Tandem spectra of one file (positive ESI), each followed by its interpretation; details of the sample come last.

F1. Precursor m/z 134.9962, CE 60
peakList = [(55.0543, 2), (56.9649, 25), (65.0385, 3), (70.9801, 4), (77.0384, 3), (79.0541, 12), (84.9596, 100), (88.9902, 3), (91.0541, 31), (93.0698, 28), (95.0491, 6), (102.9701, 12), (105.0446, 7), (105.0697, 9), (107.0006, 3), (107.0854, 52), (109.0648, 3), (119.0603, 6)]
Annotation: Likely inorganic or metal-containing ion. Estimated probability 0.80. The spectrum may be mixed. It comes off at 5.9 min.

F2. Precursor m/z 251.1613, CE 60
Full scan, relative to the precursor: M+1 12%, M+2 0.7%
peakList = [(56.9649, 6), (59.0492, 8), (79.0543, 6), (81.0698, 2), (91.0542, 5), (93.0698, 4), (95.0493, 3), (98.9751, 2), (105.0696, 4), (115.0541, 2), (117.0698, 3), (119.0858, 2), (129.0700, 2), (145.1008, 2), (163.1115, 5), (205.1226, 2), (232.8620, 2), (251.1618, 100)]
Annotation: Ion formula probably C13H24NaO3+. Estimated probability 0.74. It comes off at 6.0 min.
Annotated peaks: m/z 59.0492 C3H7O+; m/z 79.0543 C6H7+; m/z 81.0698 C6H9+; m/z 91.0542 C7H7+; m/z 93.0698 C7H9+; m/z 95.0493 C6H7O+; m/z 105.0696 C8H9+; m/z 117.0698 C9H9+; m/z 119.0858 C9H11+; m/z 145.1008 C11H13+; m/z 163.1115 C11H15O+ (C2H9NaO2 lost); m/z 251.1618 C13H24NaO3+ precursor

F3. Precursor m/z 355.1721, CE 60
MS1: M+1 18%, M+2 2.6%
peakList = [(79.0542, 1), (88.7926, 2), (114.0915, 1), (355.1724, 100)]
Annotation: Ion formula probably C16H28NaO7+. This scan alone may not settle the call. It comes off at 6.0 min.

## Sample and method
Sample origin: Quercus ilex
Mass spectrometer: Thermo Q Exactive Orbitrap
Method: positive mode
Time: day 12
Treatment: control (watered, not inoculated)
Material: leaf
Sample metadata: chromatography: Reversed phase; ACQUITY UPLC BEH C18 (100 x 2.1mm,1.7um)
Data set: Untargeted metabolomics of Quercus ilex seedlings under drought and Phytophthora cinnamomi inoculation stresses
